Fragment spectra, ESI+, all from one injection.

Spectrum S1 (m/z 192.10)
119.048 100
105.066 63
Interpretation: Likely inorganic or metal-containing ion. A better scan would help confirm this. Confidence 0.78. RT = 18.3 min

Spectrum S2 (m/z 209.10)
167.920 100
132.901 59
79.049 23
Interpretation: Likely inorganic or metal-containing ion. A better scan would help confirm this. Confidence 0.78. RT = 18.4 min

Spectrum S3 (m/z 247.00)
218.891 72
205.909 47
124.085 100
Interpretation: Likely inorganic or metal-containing ion. A better scan would help confirm this. Confidence 0.78. RT = 18.4 min

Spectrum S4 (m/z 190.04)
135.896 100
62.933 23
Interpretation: Likely inorganic or metal-containing ion. A better scan would help confirm this. Confidence 0.78. RT = 18.4 min

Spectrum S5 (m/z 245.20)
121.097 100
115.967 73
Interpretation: Likely inorganic or metal-containing ion. A better scan would help confirm this. Confidence 0.78. RT = 18.4 min

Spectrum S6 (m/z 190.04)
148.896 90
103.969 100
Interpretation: Likely inorganic or metal-containing ion. A better scan would help confirm this. Confidence 0.78. RT = 18.4 min

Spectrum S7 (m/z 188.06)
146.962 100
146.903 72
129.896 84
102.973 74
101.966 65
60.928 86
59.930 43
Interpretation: Likely inorganic or metal-containing ion. A better scan would help confirm this. Confidence 0.78. RT = 18.5 min

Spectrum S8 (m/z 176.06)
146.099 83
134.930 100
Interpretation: Likely inorganic or metal-containing ion. A better scan would help confirm this. Confidence 0.78. RT = 18.5 min

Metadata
MS platform: ABI Sciex 5600 TripleTOF
Preparation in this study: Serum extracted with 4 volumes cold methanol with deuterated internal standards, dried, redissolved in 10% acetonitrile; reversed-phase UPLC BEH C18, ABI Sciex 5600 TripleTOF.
Run type: standard
This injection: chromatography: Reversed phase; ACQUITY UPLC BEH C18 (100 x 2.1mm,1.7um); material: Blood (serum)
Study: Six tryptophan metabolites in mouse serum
